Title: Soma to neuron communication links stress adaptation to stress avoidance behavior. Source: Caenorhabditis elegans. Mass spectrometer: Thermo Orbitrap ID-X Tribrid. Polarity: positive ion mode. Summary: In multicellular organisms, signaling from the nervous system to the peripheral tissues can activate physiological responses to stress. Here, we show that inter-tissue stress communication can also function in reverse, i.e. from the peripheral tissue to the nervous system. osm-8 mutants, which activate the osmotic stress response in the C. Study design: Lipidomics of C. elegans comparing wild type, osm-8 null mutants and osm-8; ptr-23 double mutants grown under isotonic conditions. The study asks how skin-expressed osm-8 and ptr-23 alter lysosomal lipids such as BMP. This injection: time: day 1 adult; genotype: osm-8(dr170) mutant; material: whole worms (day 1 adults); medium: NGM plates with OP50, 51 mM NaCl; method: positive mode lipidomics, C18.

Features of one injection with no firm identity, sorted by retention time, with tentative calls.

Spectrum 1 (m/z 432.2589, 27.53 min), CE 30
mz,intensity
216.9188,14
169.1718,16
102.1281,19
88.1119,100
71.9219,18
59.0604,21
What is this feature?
Low-mass fragments fit 88.1119 C5H14N+, 59.0604 C2H7N2+. No formula scored well. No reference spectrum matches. The spectrum may be mixed.

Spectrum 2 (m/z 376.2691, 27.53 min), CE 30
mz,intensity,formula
123.0796,47,C8H11O+
121.9856,46,
113.0598,54,C6H9O2+
99.0439,61,C5H7O2+
97.0648,100,C6H9O+
88.1124,99,C5H14N+
What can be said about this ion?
The ion is C19H38NO6+. This scan alone may not settle the call. The spectrum may be mixed.

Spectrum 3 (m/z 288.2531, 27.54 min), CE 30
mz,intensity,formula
155.9731,26,
119.1290,21,
106.0862,100,C4H12NO2+ (C12H22O lost)
88.0759,32,C4H10NO+
Which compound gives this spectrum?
Tentatively Lauryl diethanolamide, CCCCCCCCCCCC(=O)N(CCO)CCO or a related isomer (C16H33NO3, [M+H]+). The spectrum may be mixed.
Possible structures for C16H33NO3 [M+H]+ (probability): Lauryl diethanolamide, CCCCCCCCCCCC(=O)N(CCO)CCO, p=0.32 | not listed, p=0.68

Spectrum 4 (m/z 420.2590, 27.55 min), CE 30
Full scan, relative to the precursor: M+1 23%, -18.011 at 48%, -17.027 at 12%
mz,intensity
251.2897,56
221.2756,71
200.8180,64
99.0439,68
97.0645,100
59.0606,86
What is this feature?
Best ion formula, uncertain: C20H38NO8+. This scan alone may not settle the call. Some main peaks are unassigned, so the spectrum may be mixed.

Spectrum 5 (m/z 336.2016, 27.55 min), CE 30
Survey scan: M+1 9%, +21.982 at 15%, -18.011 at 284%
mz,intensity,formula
123.0805,56,C8H11O+
115.0753,100,C6H11O2+
101.0596,88,C5H9O2+
97.0649,88,C6H9O+
Identity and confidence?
Ion C15H30NO7+, likely [M+NH4]+ of C15H26O7; structure open.

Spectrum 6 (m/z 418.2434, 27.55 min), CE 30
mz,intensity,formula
385.0285,33,
157.9847,35,
99.0439,40,C5H7O2+
97.0651,45,C6H9O+
88.1121,100,C5H14N+
75.9064,34,
74.0963,77,C4H12N+
59.0604,57,
Annotation?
Best ion formula, uncertain: C20H36NO8+. Another ion of the same compound would help confirm this. The spectrum may be mixed.

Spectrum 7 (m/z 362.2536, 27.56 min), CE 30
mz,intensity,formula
128.0060,24,
104.9924,29,
99.0441,100,C5H7O2+
97.0647,65,C6H9O+
What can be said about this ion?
The ion is C18H36NO6+. This scan alone may not settle the call. The spectrum may be mixed.

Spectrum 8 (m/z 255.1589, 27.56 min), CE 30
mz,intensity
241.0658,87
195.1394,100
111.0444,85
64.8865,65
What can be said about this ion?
Best ion formula, uncertain: C14H23O4+. This scan alone may not settle the call. The spectrum may be mixed.

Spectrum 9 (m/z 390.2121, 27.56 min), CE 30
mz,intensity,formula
307.1927,43,
225.2534,52,
97.0647,57,C6H9O+
88.1121,100,
What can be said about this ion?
Best ion formula, uncertain: C18H32NO8+. This scan alone may not settle the call. The spectrum may be mixed.

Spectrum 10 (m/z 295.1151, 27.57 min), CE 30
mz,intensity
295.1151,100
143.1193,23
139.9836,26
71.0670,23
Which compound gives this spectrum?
The ion is C13H20NaO6+. Another ion of the same compound would help confirm this. The spectrum may be mixed.

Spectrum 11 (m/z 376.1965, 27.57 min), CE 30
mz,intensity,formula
374.2345,32,
206.2174,27,
99.0440,60,C5H7O2+
97.0648,74,C6H9O+
88.1120,100,
59.0602,47,
Best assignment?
Best ion formula, uncertain: C17H30NO8+. This scan alone may not settle the call. The spectrum may be mixed.

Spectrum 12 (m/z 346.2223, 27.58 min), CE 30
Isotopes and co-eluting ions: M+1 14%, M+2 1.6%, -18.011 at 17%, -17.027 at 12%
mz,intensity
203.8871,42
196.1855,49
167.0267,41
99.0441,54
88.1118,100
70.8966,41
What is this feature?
Best ion formula, uncertain: C17H32NO6+. This scan alone may not settle the call. Some main peaks are unassigned, so the spectrum may be mixed.

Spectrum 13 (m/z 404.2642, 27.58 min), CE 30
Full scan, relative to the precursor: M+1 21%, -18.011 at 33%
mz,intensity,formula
318.8991,29,
311.7560,33,
88.1120,100,C5H14N+
59.0603,32,
Identity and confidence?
Best ion formula, uncertain: C20H38NO7+. This scan alone may not settle the call.

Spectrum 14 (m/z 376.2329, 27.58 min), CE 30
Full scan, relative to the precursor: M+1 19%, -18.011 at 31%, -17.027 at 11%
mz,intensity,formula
277.0998,61,
113.0597,82,C6H9O2+
99.0438,92,C5H7O2+
97.0649,84,C6H9O+
88.1118,100,C5H14N+
Which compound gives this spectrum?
Best ion formula, uncertain: C18H34NO7+.

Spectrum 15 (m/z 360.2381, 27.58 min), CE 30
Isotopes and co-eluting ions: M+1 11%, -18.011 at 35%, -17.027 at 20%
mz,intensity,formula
334.3796,41,
177.0549,44,C10H9O3+ (C8H25NO3 lost)
99.0440,55,C5H7O2+
97.0642,48,C6H9O+
88.1119,100,C5H14N+
60.0808,41,C3H10N+
Which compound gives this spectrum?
Best ion formula, uncertain: C18H34NO6+. This scan alone may not settle the call.
